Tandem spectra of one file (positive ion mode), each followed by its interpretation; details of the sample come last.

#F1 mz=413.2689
70.0654:7 81.0706:4 93.0703:4 107.0858:9[C8H11+] 109.1014:4 115.0866:14 116.0711:6 119.0855:100[C9H11+] 120.0889:3 123.0441:14[C7H7O2+] 135.0803:11[C9H11O+] 149.0959:16[C10H13O+] 163.0746:5[C10H11O2+] 397.3422:6 413.2697:6[C24H38NaO4+ precursor]
Interpretation: Ion C24H38NaO4+, likely [M+Na]+ of C24H38O4; structure open. Estimated probability 0.71. Retention 547 s.
Chance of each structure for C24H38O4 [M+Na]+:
CC(CCC(=O)O)C1CCC2C3CC(=O)C4CC(O)CCC4(C)C3CCC12C: 0.25
7alpha-hydroxy-3-oxo-5beta-cholan-24-oate, CC(CCC(=O)O)C1CCC2C3C(O)CC4CC(=O)CCC4(C)C3CCC12C: 0.14
12alpha-hydroxy-3-oxo-5beta-cholan-24-oate, CC(CCC(=O)O)C1CCC2C3CCC4CC(=O)CCC4(C)C3CC(O)C12C: 0.14
none of these: 0.47

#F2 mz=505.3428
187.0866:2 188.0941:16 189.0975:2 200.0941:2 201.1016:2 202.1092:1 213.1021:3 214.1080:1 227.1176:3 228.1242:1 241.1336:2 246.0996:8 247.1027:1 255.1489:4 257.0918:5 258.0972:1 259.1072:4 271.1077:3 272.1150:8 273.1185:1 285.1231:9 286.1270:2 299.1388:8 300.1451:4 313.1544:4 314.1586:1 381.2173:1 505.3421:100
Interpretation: Candidate ion formulas, none certain: C32H45N2O3+ (93% of fragment height). Retention 604 s.

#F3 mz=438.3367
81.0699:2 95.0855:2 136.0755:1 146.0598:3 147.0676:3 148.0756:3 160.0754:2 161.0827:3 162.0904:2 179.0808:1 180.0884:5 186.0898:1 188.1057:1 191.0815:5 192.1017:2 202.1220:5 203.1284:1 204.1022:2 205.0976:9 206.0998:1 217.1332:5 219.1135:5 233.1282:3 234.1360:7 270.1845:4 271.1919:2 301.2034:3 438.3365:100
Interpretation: Low-mass fragments fit 95.0855 C7H11+, 81.0699 C6H9+. Retention 654 s.

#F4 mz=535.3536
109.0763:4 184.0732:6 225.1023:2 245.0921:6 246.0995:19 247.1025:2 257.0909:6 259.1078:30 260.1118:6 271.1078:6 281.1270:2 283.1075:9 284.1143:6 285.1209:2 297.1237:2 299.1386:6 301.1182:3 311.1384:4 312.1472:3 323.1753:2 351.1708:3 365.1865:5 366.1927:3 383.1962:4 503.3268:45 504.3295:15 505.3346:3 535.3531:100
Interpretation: Losses from the precursor: CH4O to 503.3268. Low-mass fragments fit 109.0763 C6H9N2+. Candidate ion formulas, none certain: C33H47N2O4+ (89% of fragment height). Retention 599 s.

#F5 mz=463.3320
69.0700:3 81.0698:7[C6H9+] 95.0856:4[C7H11+] 185.0707:2 203.0811:81[C11H11N2O2+] 204.0865:15 243.1126:8[C14H15N2O2+] 244.1190:4 257.1284:4[C15H17N2O2+] 258.1361:4 259.1441:8[C15H19N2O2+] 271.1441:4[C16H19N2O2+] 463.3315:100[C30H43N2O2+ precursor]
Interpretation: Ion C30H43N2O2+, likely [M+H]+ of C30H42N2O2; structure open. Estimated probability 0.84. Retention 611 s.

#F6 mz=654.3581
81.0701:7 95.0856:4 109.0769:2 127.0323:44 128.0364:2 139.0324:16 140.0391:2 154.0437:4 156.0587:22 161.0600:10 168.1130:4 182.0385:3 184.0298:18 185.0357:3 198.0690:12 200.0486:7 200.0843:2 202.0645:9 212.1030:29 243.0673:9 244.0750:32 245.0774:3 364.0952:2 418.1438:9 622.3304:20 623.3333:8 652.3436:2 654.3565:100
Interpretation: Losses from the precursor: CH4O to 622.3304. Low-mass fragments fit 109.0769 C6H9N2+, 95.0856 C7H11+, 81.0701 C6H9+. Retention 593 s.

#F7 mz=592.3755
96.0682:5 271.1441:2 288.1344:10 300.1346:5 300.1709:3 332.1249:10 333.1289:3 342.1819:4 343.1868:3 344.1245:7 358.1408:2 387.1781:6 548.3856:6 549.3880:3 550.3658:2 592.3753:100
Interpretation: Losses from the precursor: C2H2O to 550.3658, CO2 to 548.3856. Retention 589 s.

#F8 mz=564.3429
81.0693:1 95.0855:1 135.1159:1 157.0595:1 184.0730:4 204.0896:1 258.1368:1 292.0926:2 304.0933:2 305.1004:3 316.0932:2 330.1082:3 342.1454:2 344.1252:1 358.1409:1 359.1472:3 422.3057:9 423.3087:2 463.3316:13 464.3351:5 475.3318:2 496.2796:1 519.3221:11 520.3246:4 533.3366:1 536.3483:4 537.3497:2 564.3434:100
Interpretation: Losses from the precursor: CO to 536.3483, CH3NO to 519.3221, C5H8 to 496.2796. Low-mass fragments fit 95.0855 C7H11+, 81.0693 C6H9+. Retention 697 s.

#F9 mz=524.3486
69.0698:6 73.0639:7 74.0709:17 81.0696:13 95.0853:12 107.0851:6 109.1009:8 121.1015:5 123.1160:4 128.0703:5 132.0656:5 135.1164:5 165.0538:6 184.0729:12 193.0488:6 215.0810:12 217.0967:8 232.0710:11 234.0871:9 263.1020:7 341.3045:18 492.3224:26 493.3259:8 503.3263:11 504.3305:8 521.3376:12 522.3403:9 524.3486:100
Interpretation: Losses from the precursor: CH4O to 492.3224. Low-mass fragments fit 135.1164 C10H15+, 132.0656 C5H10NO3+, 121.1015 C9H13+, 109.1009 C8H13+, 107.0851 C8H11+, 95.0853 C7H11+, 81.0696 C6H9+, 74.0709 C2H8N3+, 69.0698 C5H9+. Retention 686 s.

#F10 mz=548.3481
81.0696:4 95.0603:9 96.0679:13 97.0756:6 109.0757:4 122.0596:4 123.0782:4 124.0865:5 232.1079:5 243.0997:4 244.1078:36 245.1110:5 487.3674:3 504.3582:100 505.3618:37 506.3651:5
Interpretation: Losses from the precursor: CO2 to 504.3582. Low-mass fragments fit 97.0756 C5H9N2+, 95.0603 C5H7N2+. Retention 695 s.

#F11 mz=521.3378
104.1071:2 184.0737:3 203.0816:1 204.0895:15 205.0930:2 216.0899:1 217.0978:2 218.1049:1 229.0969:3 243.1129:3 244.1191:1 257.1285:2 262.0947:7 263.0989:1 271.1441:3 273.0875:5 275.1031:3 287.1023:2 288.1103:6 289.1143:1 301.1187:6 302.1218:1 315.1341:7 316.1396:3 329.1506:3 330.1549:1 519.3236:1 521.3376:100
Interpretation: Low-mass fragments fit 104.1071 C5H14NO+. Candidate ion formulas, none certain: C32H45N2O4+ (96% of fragment height). Retention 574 s.

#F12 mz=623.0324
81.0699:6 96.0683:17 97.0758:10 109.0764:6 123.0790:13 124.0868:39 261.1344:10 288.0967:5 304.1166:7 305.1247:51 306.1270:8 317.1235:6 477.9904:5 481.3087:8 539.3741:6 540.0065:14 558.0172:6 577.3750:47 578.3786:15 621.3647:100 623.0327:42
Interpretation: Low-mass fragments fit 109.0764 C6H9N2+, 97.0758 C5H9N2+, 81.0699 C6H9+. Retention 549 s.

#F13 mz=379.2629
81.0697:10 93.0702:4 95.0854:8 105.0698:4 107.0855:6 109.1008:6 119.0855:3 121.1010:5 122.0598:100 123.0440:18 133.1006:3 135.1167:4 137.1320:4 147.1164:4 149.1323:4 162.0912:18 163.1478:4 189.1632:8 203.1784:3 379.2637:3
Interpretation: Low-mass fragments fit 109.1008 C8H13+, 107.0855 C8H11+, 95.0854 C7H11+, 81.0697 C6H9+. Retention 673 s.

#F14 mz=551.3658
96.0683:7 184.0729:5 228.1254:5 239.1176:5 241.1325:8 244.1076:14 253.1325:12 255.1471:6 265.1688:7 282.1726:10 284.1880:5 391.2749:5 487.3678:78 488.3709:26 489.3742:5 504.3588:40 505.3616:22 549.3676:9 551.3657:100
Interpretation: Losses from the precursor: CH2O2 to 505.3616. Candidate ion formulas, none certain: C30H51N2O7+ (88% of fragment height). Retention 701 s.

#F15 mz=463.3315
69.0699:4[C5H9+] 81.0694:10[C6H9+] 95.0854:10[C7H11+] 107.0855:4[C8H11+] 109.1010:4[C8H13+] 121.1011:3 123.0436:6[C7H7O2+] 123.1163:3 137.1320:3 185.0714:3 203.0810:81[C11H11N2O2+] 204.0863:15 217.0974:3 243.1120:8[C14H15N2O2+] 244.1182:3 257.1280:4[C15H17N2O2+] 258.1351:4 259.1433:8[C15H19N2O2+] 271.1442:5[C16H19N2O2+] 327.2058:3 463.3311:100[C30H43N2O2+ precursor]
Interpretation: Ion C30H43N2O2+, likely [M+H]+ of C30H42N2O2; structure open. Estimated probability 0.82. Retention 700 s.

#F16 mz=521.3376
81.0700:13[C6H9+] 95.0604:9[C5H7N2+] 95.0858:6[C7H11+] 104.1070:9[C5H14NO+] 184.0737:23 187.0874:5[C11H11N2O+] 215.0816:85[C12H11N2O2+] 216.0864:17 217.0972:39[C12H13N2O2+] 218.1011:6 243.0765:9[C13H11N2O3+] 257.1283:6[C15H17N2O2+] 261.0875:5[C13H13N2O4+] 262.0943:8 269.1295:9[C16H17N2O2+] 271.1446:9[C16H19N2O2+] 273.0869:9[C14H13N2O4+] 287.1034:11[C15H15N2O4+] 299.1394:14[C17H19N2O3+] 301.1198:6[C16H17N2O4+] 316.1411:8 339.2074:6[C21H27N2O2+] 367.2024:7[C22H27N2O3+] 475.3334:6[C31H43N2O2+ (loss of CH2O2)] 503.3277:100[C32H43N2O3+ (loss of H2O)] 504.3311:34 505.3325:6 521.3388:95[C32H45N2O4+ precursor]
Interpretation: Ion formula probably C32H45N2O4+. Estimated probability 0.57. Retention 618 s.

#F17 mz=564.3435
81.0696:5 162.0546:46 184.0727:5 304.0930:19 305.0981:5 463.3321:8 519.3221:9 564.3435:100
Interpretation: Losses from the precursor: CH3NO to 519.3221. Low-mass fragments fit 81.0696 C6H9+. Candidate ion formulas, none certain: C31H51NO6P+ (100% of fragment height). Retention 631 s.

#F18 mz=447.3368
81.0697:5[C6H9+] 95.0857:3 187.0863:76[C11H11N2O+] 188.0921:15 227.1177:9[C14H15N2O+] 228.1240:4 241.1334:5[C15H17N2O+] 242.1403:5 243.1485:8[C15H19N2O+] 255.1494:4[C16H19N2O+] 447.3366:100[C30H43N2O+ precursor]
Interpretation: Ion C30H43N2O+, likely [M+H]+ of C30H42N2O; structure open. Likely class: Prenol lipids. Estimated probability 0.75. Retention 659 s.

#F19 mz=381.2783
81.0697:14[C6H9+] 93.0694:9[C7H9+] 95.0855:14[C7H11+] 105.0694:7[C8H9+] 107.0851:13[C8H11+] 109.1010:14[C8H13+] 119.0853:8[C9H11+] 121.1010:10[C9H13+] 122.0599:100 123.0438:57[C7H7O2+] 123.1167:7[C9H15+] 133.1005:9[C10H13+] 135.1166:11[C10H15+] 137.0594:6[C8H9O2+] 137.1321:6[C10H17+] 147.1169:9[C11H15+] 149.0594:6[C9H9O2+] 149.1322:10[C11H17+] 159.1168:5[C12H15+] 161.0590:6[C10H9O2+] 162.0912:13 163.0752:7[C10H11O2+] 163.1485:10[C12H19+] 189.0908:5[C12H13O2+] 189.1632:18[C14H21+] 202.1704:5 203.1786:7[C15H23+] 381.2786:40[C26H37O2+ precursor]
Interpretation: Ion formula C26H37O2+; adduct and structure open. Estimated probability 0.92. Retention 683 s.

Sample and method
Source: Ircinia (sponge)
Study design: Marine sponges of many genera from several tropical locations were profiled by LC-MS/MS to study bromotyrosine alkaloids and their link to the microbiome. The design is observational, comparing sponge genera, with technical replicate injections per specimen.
Setting: Solomon Islands
Method: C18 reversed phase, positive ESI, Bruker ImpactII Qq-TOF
Material: frozen sponge tissue
Extract: dichloromethane-methanol (1:1)
Project: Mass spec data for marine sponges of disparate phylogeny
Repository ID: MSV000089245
